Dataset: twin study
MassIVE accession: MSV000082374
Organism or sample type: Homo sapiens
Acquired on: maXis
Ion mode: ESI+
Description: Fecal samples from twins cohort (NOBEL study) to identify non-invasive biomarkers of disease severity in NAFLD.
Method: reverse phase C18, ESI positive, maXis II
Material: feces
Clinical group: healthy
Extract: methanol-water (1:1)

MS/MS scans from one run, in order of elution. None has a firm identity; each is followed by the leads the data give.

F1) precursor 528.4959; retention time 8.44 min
**Dominant [over 60%]** 510.4868 [C32H64NO3+ (loss of H2O)]
**Major [25 to 60%]** 528.4974 [C32H66NO4+ precursor], 511.4883
**Minor [5 to 25%]** 512.4910, 493.4794, 492.4763 [C32H62NO2+ (loss of 2 H2O)], 274.2758, 270.2799 [C17H36NO+], 256.2620 [C16H34NO+], 254.2460 [C16H32NO+], 238.2494
**Trace [up to 5%]** 513.5046, 508.4639, 474.4662, 318.2972, 284.3012, 272.2607, 258.2397, 257.2666, 226.2169, 81.0703
Which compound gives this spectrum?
Tentatively the lipid Cer 32:0;O3 (C32H65NO4, [M+H]+).

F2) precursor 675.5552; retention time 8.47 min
**Dominant [over 60%]** 357.2790 [C24H37O2+]
**Major [25 to 60%]** 358.2812, 283.2641 [C18H35O2+]
**Minor [5 to 25%]** 359.2842, 340.2699, 339.2674 [C24H35O+], 284.2694, 265.2515 [C18H33O+], 184.0735 [C9H12O4+•], 161.1352, 109.1007 [C8H13+]
**Trace [up to 5%]** 673.4888, 375.2879 [C24H39O3+], 275.2015 [C18H27O2+], 247.2430, 247.1667, 177.1630, 175.1504, 163.1466, 147.1146, 95.0853, 81.0700
Annotation?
Ion C42H75O6+, likely [M+H]+ of C42H74O6; structure open. Likely class: Steroids and steroid derivatives.
Ranked candidates for C42H74O6 [M+H]+: CCCCCCC(O)CCCCCCCCCCC(=O)OC1CCC2(C)C(CCC3C2CC(O)C2(C)C(C(C)CCC(=O)O)CCC32)C1 (in silico), p=0.08; CCCCCCC(O)CCCCCCCCCCC(=O)OC1CCC2(C)C(C1)CC(O)C1C2CCC2(C)C(C(C)CCC(=O)O)CCC12 (in silico), p=0.06; something else, p=0.86

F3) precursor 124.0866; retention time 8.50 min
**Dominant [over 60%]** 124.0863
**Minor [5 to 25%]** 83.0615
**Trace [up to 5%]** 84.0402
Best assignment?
Composition C6H10N3+; not identified further. This scan alone may not settle the call.

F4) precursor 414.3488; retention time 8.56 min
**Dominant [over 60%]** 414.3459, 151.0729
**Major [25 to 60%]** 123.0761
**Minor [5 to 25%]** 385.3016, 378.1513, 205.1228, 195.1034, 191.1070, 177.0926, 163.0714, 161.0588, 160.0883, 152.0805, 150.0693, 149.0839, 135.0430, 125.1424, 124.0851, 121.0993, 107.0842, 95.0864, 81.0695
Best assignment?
Small ions: 95.0864 C7H11+, 81.0695 C6H9+. No formula scored well. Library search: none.

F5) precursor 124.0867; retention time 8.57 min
**Dominant [over 60%]** 124.0866 [C6H10N3+ precursor]
**Minor [5 to 25%]** 83.0726, 83.0596 [C4H7N2+ (loss of C2H3N)]
What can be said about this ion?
Ion formula probably C6H10N3+. This scan alone may not settle the call.

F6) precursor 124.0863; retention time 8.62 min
**Dominant [over 60%]** 124.0867 [C6H10N3+ precursor]
**Minor [5 to 25%]** 83.0611 [C4H7N2+ (loss of C2H3N)]
**Trace [up to 5%]** 97.0737
Best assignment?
Composition C6H10N3+; not identified further. This scan alone may not settle the call.

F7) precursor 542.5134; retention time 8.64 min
**Dominant [over 60%]** 542.5110 [C33H68NO4+ precursor], 524.5035 [C33H66NO3+ (loss of H2O)]
**Major [25 to 60%]** 506.4883, 270.2752, 252.2656
**Minor [5 to 25%]** 525.4993, 523.4619, 507.4882, 288.2883 [C17H38NO2+], 271.2848, 256.2644 [C16H34NO+], 254.2511, 240.2626, 95.0861 [C7H11+]
**Trace [up to 5%]** 526.4826 [C32H64NO4+ (loss of CH4)], 488.4904, 282.2803 [C18H36NO+], 241.2798, 175.0888, 146.0603, 109.1021 [C8H13+], 83.0875
What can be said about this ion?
Ion C33H68NO4+, likely [M+H]+ of C33H67NO4; structure open. This scan alone may not settle the call.

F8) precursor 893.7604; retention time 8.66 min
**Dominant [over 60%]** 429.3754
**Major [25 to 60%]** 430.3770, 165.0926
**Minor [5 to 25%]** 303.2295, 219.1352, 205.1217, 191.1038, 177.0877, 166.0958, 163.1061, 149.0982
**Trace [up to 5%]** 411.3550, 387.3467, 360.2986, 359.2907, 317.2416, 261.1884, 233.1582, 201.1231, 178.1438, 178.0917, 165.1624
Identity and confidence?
Ion formula probably C58H101O6+. This scan alone may not settle the call.

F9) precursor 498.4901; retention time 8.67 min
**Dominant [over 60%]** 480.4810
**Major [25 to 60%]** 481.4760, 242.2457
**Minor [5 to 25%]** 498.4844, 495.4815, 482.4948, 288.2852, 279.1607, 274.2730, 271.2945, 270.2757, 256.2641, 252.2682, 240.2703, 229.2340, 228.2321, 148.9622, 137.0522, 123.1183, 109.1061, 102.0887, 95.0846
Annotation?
Ion formula probably C31H64NO3+. This scan alone may not settle the call.

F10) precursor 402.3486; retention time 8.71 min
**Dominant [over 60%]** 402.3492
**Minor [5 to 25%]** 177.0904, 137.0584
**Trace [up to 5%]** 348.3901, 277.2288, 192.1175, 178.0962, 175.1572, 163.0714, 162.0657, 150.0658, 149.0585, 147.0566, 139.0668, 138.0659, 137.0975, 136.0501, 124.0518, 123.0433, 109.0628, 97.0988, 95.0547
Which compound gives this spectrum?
Ranked ion formulas (unconfirmed): C25H44N3O+ 0.10. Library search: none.

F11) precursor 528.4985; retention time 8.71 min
**Dominant [over 60%]** 510.4857 [C32H64NO3+ (loss of H2O)]
**Major [25 to 60%]** 256.2644 [C16H34NO+]
**Minor [5 to 25%]** 528.5015 [C32H66NO4+ precursor], 512.4894, 511.4840, 481.3416, 274.2679, 272.2582 [C16H34NO2+], 257.2656, 254.2453, 239.2536, 238.2540 [C16H32N+]
**Trace [up to 5%]** 510.4322, 493.4734, 492.4756 [C32H62NO2+ (loss of 2 H2O)], 423.8403, 252.2625, 226.2643, 125.0866, 123.0783, 86.0682, 83.0850
Annotation?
Ion formula probably C32H66NO4+. This ion alone may not settle the call.

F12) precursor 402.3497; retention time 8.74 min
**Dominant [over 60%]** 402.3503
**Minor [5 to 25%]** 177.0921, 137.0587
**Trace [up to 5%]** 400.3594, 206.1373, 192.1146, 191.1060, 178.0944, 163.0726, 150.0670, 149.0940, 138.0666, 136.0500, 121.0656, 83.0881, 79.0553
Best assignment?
Small ions: 121.0656 C8H9O+. Ranked ion formulas (unconfirmed): C23H49NO2P+ 0.09. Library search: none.

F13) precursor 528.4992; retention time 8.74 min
**Dominant [over 60%]** 510.4909 [C32H64NO3+ (loss of H2O)]
**Major [25 to 60%]** 511.4918
**Minor [5 to 25%]** 528.5019 [C32H66NO4+ precursor], 512.4947, 492.4820, 272.2568 [C16H34NO2+], 256.2610, 250.1915, 238.2513 [C16H32N+], 226.2524 [C15H32N+], 149.1353, 82.0745
**Trace [up to 5%]** 493.4785, 467.2518, 364.1651, 329.9814, 321.0680, 283.1844, 257.2634, 252.9792, 176.1039, 172.9365
Annotation?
Ion formula probably C32H66NO4+. This ion alone may not settle the call.

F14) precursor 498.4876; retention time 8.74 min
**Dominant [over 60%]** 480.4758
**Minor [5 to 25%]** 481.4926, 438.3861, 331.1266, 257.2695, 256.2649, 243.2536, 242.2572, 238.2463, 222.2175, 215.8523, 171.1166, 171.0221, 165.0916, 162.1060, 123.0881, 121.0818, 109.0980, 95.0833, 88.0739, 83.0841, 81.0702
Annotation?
Tentatively the lipid Cer 31:0;O2 (C31H63NO3, [M+H]+).

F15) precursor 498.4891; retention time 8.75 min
**Dominant [over 60%]** 480.4785 [C31H62NO2+ (loss of H2O)]
**Minor [5 to 25%]** 498.4902 [C31H64NO3+ precursor], 482.4825, 482.4327, 481.4830, 274.2772, 270.2729, 258.0352, 257.2594, 256.2642 [C16H34NO+], 242.2469 [C15H32NO+], 240.2717, 239.2571, 238.2550, 228.2374, 226.2545, 165.0911, 124.0865, 123.0379, 99.0483, 85.0685, 83.0858 [C6H11+]
Best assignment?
Ion C31H64NO3+, likely [M+H]+ of C31H63NO3; structure open. Likely class: Sphingolipids.

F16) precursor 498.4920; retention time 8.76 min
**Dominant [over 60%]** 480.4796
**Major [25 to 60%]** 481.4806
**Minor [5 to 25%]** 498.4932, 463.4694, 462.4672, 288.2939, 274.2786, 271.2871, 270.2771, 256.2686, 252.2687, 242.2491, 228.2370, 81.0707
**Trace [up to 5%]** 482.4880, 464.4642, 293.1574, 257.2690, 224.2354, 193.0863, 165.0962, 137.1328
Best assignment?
Neutral losses: H2O to 480.4796. Small ions: 81.0707 C6H9+. No formula scored well. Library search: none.

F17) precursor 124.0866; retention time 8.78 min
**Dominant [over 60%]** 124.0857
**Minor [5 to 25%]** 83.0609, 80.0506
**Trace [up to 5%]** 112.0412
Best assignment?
Composition C6H10N3+; not identified further. This scan alone may not settle the call.

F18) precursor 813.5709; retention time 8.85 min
**Dominant [over 60%]** 813.5703 [C53H73N4O3+ precursor], 535.2731 [C33H35N4O3+]
**Major [25 to 60%]** 536.2756, 534.2630 [C33H34N4O3+•], 447.2193 [C29H27N4O+]
**Minor [5 to 25%]** 811.5865, 537.2754, 507.2723 [C32H35N4O2+], 463.2641 [C33H35O2+], 462.2399 [C32H32NO2+], 461.2314 [C30H29N4O+], 448.2157, 435.2498, 434.2474 [C31H32NO+], 434.1973, 433.2376 [C29H29N4+], 433.2075, 419.2201, 405.2041 [C24H27N3O3+•]
**Trace [up to 5%]** 520.2425, 420.2319 [C30H30NO+], 417.1757
What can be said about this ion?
Tentatively C=CC1=C(C)C2=NC1=CC1=NC(=CC3=C(C)C4=C(O)CC(=C5NC(=C2)C(C)C5CCC(=O)OCC=C(C)CCCC(C)CCCC(C)CCCC(C)C)C4=N3)C(CC)=C1C or a related isomer (C53H72N4O3, [M+H]+).
Ranked candidates for C53H72N4O3 [M+H]+: C=CC1=C(C)C2=NC1=CC1=NC(=CC3=C(C)C4=C(O)CC(=C5NC(=C2)C(C)C5CCC(=O)OCC=C(C)CCCC(C)CCCC(C)CCCC(C)C)C4=N3)C(CC)=C1C, p=0.62; something else, p=0.38

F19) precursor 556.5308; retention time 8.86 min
**Dominant [over 60%]** 556.5311 [C34H70NO4+ precursor], 538.5156 [C34H68NO3+ (loss of H2O)]
**Major [25 to 60%]** 539.5228, 520.5132, 270.2802 [C17H36NO+], 252.2676 [C17H34N+]
**Minor [5 to 25%]** 540.5386, 537.5167, 536.4951, 521.5140, 312.2901 [C19H38NO2+], 289.2948, 288.2922, 286.2703, 271.2820, 265.2690, 264.2678 [C18H34N+], 253.2754, 240.2712, 109.1010 [C8H13+], 95.0871, 81.0675
Identity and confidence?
Ion C34H70NO4+, likely [M+H]+ of C34H69NO4; structure open. This scan alone may not settle the call.

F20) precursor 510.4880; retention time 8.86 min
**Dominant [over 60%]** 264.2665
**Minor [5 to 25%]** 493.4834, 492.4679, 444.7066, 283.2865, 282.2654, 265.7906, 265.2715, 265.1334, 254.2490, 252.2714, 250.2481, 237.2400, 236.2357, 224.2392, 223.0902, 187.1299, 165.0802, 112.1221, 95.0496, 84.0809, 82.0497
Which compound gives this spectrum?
Composition C32H64NO3+; not identified further.

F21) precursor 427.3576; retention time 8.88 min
**Dominant [over 60%]** 165.0914 [C10H13O2+]
**Minor [5 to 25%]** 427.3611 [C29H47O2+ precursor], 345.2800 [C23H37O2+ (loss of C6H10)], 289.2171 [C19H29O2+], 205.1234 [C13H17O2+], 164.0823, 163.1127 [C11H15O+], 149.0970, 137.0936, 135.0810 [C9H11O+], 119.0829, 95.0460
**Trace [up to 5%]** 315.1181, 219.1388, 215.1401, 203.1036, 176.0823, 174.0978, 166.0916, 163.0718, 149.1352, 121.0619
Identity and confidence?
Ion C29H47O2+, likely [M+H]+ of C29H46O2; structure open. Likely class: Prenol lipids.
Ranked candidates for C29H46O2 [M+H]+: CC(C)=CCCC(C)=CCCC(C)CCCC1(C)CCc2c(C)c(O)c(C)c(C)c2O1, p=0.21; Cc1c(C)c2c(c(C)c1O)CCC(C)(CCCC(C)CC=CC(C)C=CCC(C)C)O2, p=0.10; something else, p=0.69

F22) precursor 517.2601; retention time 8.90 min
**Dominant [over 60%]** 517.2589 [C33H33N4O2+ precursor]
**Minor [5 to 25%]** 488.2216 [C31H28N4O2+•]
**Trace [up to 5%]** 514.4155, 502.2354 [C32H30N4O2+•], 489.2237, 487.2090, 473.2687 [C32H33N4+ (loss of CO2)], 473.1987 [C30H25N4O2+ (loss of C3H8)], 472.2257, 462.2708, 461.2722 [C31H33N4+ (loss of C2O2)], 458.1691, 445.2403 [C30H29N4+ (loss of C3H4O2)], 444.1830 [C30H24N2O2+•], 431.2322, 429.2035, 427.1886 [C29H23N4+ (loss of C4H10O2)], 417.1992, 414.1877, 402.1775, 371.1695, 137.0571
Which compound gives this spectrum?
Ion formula probably C33H33N4O2+.
Ranked candidates for C33H32N4O2 [M+H]+: C=CC1=C(C)c2cc3[nH]c4c5c6[nH]c(cc7nc(cc1n2)C(C)=C7CC)c(C)c6C(=O)C5=C(O)CCC4C3C, p=0.15; C=Cc1c(C)c2cc3nc4c5c6[nH]c(cc7nc(cc1[nH]2)C(C)=C7CC)c(C)c6C(=O)C5=C(O)CCC4C3C, p=0.03; something else, p=0.82
